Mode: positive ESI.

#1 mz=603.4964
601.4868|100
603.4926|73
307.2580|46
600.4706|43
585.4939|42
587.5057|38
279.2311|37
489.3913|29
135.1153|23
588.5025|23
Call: Ion formula C38H67O5+; adduct and structure open. A better scan would help confirm this. It comes off at 754 s.

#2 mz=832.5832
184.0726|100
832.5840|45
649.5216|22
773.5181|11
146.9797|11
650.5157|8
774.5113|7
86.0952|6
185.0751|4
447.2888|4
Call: Tentative composition C46H84NNaO8P+. Class: Glycerophospholipids. (p = 0.61). It comes off at 777 s.
Assigned peaks: 86.0952 = C5H12N+; 146.9797 = C2H5NaO4P+; 832.5840 = precursor

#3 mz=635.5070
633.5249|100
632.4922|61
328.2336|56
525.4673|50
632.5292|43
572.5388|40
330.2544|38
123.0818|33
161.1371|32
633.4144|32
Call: No annotation. It comes off at 755 s.

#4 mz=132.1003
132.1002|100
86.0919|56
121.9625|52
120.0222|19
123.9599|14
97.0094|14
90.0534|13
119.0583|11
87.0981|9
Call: Losses from the precursor: C3H6 to 90.0534. By mass alone: 90.0534 C3H8NO2+. It comes off at 781 s.

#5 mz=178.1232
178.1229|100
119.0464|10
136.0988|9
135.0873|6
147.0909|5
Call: Tentative composition C11H16NO+. A better scan would help confirm this. It comes off at 774 s.

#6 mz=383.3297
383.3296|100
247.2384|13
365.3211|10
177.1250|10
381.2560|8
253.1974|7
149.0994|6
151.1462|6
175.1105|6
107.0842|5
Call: Tentative composition C27H43O+. It comes off at 769 s.

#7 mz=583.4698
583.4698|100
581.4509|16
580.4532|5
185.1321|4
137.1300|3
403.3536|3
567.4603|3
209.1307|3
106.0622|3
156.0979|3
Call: Tentative composition C36H64NaO4+. This ion alone may not settle the call. It comes off at 752 s.

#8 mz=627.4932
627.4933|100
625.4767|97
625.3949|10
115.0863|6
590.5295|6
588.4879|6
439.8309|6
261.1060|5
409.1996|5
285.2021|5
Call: Tentative composition C40H67O5+. A better scan would help confirm this. It comes off at 783 s.

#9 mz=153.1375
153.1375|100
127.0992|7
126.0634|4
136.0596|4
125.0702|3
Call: Tentative composition C9H17N2+. A better scan would help confirm this. It comes off at 760 s.

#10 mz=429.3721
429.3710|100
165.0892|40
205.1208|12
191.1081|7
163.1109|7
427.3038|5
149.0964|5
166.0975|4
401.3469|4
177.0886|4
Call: Likely formula C29H48O2 ([M+H]+, ion C29H49O2+). (p = 0.80). It comes off at 767 s.
Candidates for C29H48O2 [M+H]+, with the chance of each: Cc1c(C)c2c(c(C)c1O)CCC(C)(C=CCC(C)CCCC(C)CCCC(C)C)O2 30%; C=C(C)C(CCC(C)CCCC(C)C)CCC1(C)CCc2c(C)c(O)c(C)c(C)c2O1 4%; Cc1c(C)c2c(c(C)c1O)CCC(C)(CCCC(C)CCCC(C)CCC1CC1C)O2 3%; none of these 63%
Assigned peaks: 149.0964 = C10H13O+; 163.1109 = C11H15O+; 165.0892 = C10H13O2+; 166.0975 = C10H14O2+•; 177.0886 = C11H13O2+; 205.1208 = C13H17O2+; 429.3710 = precursor

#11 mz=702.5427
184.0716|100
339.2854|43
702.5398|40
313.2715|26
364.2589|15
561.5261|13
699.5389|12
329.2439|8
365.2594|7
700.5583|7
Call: Tentative composition C39H77NO7P+. Class: Glycerophospholipids. (p = 0.75). It comes off at 791 s.
Assigned peaks: 184.0716 = C5H15NO4P+; 313.2715 = C19H37O3+; 329.2439 = C22H33O2+; 339.2854 = C21H39O3+; 702.5398 = precursor

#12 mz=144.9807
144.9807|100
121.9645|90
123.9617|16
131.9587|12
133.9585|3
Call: Reads as inorganic or metal-containing ion. (p = 0.80). It comes off at 772 s.

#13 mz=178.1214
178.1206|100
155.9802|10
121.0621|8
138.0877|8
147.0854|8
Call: Tentative composition C11H16NO+. A better scan would help confirm this. It comes off at 769 s.

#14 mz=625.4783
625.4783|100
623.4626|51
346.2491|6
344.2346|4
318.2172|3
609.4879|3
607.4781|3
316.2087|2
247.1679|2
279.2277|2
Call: Tentative composition C38H66NaO5+. This ion alone may not settle the call. It comes off at 748 s.

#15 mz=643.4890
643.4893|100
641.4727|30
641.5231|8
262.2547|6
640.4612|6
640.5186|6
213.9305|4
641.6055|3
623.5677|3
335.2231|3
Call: Tentative composition C38H68NaO6+. A better scan would help confirm this. It comes off at 753 s.

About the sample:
Source: Mus musculus
Acquired on: maXis
Study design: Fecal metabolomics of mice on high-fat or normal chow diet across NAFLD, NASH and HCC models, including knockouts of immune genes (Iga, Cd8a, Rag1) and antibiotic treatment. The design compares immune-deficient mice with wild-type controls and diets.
Strain: C57Bl/6
Treatment: high-fat diet
Time: 11 months
Antibiotics: none
Health: NASH, HCC, no IgA
Extract: ethanol-water (9:1)
Genotype: Iga knockout
Material: feces
Method: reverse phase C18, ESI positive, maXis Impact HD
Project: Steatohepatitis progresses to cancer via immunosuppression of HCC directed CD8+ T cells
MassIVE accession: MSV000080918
